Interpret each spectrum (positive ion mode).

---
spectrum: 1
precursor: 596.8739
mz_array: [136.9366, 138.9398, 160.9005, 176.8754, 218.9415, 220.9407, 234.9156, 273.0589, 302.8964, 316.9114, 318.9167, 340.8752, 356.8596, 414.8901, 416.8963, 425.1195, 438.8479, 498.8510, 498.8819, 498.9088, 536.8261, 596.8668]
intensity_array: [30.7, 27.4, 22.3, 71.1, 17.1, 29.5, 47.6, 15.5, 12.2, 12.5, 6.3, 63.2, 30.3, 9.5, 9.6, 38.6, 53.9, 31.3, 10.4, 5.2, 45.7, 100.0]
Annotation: Likely inorganic or metal-containing ion. A better scan would help confirm this. (p = 0.78). RT = 28 s

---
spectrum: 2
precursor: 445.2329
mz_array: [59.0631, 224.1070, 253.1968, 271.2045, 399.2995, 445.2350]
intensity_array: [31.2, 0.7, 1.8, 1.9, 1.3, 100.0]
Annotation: Composition C24H33N2O6+; not identified further. Another ion of the same compound would help confirm this. RT = 32 s

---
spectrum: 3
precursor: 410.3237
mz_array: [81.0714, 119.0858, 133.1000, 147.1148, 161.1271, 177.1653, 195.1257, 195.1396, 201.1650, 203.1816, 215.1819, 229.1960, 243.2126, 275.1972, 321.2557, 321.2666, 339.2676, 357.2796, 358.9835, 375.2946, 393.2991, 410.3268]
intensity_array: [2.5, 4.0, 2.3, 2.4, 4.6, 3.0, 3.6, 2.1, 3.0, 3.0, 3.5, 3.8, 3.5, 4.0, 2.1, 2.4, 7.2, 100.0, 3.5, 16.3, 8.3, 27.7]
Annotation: Ranked ion formulas (unconfirmed): C24H44NO4+ (47% of fragment height). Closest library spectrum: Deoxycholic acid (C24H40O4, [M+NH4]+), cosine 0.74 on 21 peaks; too weak to name it. RT = 37 s

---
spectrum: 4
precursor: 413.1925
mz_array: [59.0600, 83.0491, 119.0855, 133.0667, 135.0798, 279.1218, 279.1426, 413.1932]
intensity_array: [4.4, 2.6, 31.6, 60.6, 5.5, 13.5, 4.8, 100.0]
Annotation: Likely formula C24H28O6 ([M+H]+, ion C24H29O6+). RT = 40 s

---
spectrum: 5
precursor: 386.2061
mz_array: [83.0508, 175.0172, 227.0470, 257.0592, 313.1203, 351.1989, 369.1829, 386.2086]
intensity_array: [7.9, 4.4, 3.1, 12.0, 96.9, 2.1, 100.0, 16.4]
ann: [null, null, null, "C11H14O5P+ (C8H19N lost)", "C15H22O5P+ (C4H11N lost)", null, "C19H30O5P+ (NH3 lost)", "precursor"]
Annotation: Tentative composition C19H33NO5P+. (p = 0.57). RT = 44 s

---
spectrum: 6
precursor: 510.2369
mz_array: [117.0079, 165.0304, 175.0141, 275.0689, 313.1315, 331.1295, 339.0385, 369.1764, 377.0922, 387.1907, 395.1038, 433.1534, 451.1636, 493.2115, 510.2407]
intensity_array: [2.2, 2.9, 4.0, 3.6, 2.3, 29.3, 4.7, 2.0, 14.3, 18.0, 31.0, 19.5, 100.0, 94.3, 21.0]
ann: [null, null, null, null, null, null, "C11H17O8P2+ (C11H25N lost)", null, null, null, "C15H25O8P2+ (C7H17N lost)", "C19H31O7P2+ (C3H11NO lost)", "C19H33O8P2+ (C3H9N lost)", "C22H39O8P2+ (NH3 lost)", "precursor"]
Annotation: Likely formula C22H38O8P2 ([M+NH4]+, ion C22H42NO8P2+). (p = 0.83). RT = 45 s

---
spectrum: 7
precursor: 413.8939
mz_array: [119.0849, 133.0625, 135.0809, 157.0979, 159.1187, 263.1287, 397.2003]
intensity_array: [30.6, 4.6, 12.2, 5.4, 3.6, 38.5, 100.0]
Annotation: Fragments with one fitting formula: 135.0809 C9H11O+, 119.0849 C9H11+. No confident formula. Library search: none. RT = 47 s

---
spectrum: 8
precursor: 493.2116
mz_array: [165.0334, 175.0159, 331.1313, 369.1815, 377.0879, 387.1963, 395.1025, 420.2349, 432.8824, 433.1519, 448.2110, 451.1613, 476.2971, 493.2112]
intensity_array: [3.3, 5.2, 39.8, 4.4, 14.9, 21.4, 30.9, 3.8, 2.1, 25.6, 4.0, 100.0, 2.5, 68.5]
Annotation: Tentative composition C22H39O8P2+. Another ion of the same compound would help confirm this. RT = 48 s

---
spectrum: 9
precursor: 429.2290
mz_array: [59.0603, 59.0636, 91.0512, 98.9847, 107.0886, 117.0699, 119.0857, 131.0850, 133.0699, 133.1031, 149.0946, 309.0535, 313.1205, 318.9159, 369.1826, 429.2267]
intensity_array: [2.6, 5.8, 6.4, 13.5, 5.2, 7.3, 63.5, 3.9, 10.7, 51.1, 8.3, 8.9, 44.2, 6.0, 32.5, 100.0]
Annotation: Fragments with one fitting formula: 131.0850 C10H11+, 119.0857 C9H11+, 117.0699 C9H9+. No confident formula. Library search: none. RT = 50 s

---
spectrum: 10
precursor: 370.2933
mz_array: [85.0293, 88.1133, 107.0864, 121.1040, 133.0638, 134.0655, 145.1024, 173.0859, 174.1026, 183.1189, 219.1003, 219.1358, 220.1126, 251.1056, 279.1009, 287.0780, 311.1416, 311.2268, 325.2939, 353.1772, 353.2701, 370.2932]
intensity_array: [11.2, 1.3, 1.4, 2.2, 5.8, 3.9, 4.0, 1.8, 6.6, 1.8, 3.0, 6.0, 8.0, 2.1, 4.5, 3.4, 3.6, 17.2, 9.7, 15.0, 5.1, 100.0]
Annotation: Tentative composition C21H40NO4+. The call may need more than this one scan. RT = 57 s

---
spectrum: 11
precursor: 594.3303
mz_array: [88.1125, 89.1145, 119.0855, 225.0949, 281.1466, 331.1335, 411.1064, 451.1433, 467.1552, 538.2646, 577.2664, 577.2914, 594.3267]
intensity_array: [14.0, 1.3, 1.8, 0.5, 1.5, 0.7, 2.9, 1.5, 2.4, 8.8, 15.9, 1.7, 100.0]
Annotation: Fragments with one fitting formula: 119.0855 C9H11+, 88.1125 C5H14N+. No confident formula. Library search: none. RT = 59 s

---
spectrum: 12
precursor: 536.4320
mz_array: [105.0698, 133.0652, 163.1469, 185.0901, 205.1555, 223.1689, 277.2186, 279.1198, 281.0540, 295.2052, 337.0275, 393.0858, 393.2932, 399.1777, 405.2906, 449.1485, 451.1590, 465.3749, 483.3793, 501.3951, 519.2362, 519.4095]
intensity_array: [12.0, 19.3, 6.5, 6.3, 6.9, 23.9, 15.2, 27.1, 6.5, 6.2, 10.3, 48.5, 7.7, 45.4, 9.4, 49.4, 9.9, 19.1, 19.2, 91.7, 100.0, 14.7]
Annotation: Neutral losses: H2O + NH3 to 501.3951. Fragments with one fitting formula: 105.0698 C8H9+. No confident formula. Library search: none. RT = 61 s

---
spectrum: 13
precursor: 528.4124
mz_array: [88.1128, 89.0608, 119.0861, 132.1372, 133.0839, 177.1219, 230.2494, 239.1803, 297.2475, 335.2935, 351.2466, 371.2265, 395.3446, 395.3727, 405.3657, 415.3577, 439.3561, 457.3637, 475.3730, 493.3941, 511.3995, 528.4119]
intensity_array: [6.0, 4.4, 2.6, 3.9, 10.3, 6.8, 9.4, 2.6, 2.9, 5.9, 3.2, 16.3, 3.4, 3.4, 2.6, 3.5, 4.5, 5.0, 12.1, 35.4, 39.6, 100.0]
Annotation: Fragments with one fitting formula: 119.0861 C9H11+, 89.0608 C4H9O2+, 88.1128 C5H14N+. No confident formula. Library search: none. RT = 64 s

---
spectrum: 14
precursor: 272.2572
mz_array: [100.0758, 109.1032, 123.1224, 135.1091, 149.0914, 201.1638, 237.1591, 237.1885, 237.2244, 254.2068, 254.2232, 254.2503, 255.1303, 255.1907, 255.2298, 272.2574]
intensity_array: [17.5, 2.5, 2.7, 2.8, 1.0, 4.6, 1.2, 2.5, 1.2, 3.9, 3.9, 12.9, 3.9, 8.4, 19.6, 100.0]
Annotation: Tentative composition C16H34NO2+. A better scan would help confirm this. RT = 67 s

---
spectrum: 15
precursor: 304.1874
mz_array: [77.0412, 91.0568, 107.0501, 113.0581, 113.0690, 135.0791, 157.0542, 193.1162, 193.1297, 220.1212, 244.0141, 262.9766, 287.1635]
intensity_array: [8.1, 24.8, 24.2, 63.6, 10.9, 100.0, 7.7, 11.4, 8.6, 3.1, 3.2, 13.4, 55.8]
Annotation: Fragments with one fitting formula: 107.0501 C7H7O+. No confident formula. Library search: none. RT = 70 s

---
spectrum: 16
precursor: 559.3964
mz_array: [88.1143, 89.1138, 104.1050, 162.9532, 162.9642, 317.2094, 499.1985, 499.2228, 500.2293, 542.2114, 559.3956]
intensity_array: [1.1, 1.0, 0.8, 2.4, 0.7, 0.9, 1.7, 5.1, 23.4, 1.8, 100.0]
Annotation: Tentative composition C32H56NaO6+. Another ion of the same compound would help confirm this. RT = 74 s

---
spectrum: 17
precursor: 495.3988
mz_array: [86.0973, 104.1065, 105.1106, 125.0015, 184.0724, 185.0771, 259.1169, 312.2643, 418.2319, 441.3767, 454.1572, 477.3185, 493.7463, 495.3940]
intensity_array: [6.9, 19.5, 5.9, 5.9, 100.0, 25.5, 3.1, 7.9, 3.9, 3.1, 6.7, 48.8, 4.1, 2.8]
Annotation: Fragments with one fitting formula: 104.1065 C5H14NO+, 86.0973 C5H12N+. No confident formula. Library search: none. RT = 78 s

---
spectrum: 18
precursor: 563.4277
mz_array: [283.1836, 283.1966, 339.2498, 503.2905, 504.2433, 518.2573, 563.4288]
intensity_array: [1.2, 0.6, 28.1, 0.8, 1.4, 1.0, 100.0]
ann: [null, null, "C18H36NaO4+", null, null, null, "precursor"]
Annotation: Tentative composition C32H60NaO6+. Another ion of the same compound would help confirm this. (p = 0.87). RT = 112 s

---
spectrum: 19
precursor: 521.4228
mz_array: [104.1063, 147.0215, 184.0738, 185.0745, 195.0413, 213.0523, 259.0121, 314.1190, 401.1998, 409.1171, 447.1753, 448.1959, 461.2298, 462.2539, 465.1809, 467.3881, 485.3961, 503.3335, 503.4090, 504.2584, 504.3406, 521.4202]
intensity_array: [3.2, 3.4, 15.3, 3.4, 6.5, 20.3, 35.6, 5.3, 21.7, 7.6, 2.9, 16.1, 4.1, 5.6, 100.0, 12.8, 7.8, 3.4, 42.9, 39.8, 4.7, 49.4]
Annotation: Tentative composition C32H57O5+. RT = 114 s

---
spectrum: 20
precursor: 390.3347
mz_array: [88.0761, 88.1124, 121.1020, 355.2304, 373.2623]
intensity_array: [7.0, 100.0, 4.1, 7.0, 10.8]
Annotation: Fragments with one fitting formula: 88.1124 C5H14N+, 88.0761 C4H10NO+. Ranked ion formulas (unconfirmed): C25H44NO2+ (71% of fragment height). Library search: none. RT = 121 s

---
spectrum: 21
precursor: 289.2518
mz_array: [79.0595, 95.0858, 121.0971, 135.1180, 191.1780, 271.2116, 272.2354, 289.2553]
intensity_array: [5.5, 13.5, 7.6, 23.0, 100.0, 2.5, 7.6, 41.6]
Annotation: Composition C20H33O+; not identified further. A better scan would help confirm this. RT = 123 s

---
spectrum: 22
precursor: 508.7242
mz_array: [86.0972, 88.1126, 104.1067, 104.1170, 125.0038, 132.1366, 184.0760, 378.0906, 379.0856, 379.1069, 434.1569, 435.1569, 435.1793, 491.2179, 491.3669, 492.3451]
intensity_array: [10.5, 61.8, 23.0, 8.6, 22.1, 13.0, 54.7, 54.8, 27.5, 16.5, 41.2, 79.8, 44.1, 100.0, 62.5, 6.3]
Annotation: Fragments with one fitting formula: 104.1067 C5H14NO+, 88.1126 C5H14N+, 86.0972 C5H12N+. No confident formula. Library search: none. RT = 124 s

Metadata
Run type: pooled QC
Method: positive mode
Title: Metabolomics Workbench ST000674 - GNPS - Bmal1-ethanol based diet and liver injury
Tags: Metabolomics Workbench, ST000674, MS analysis
Repository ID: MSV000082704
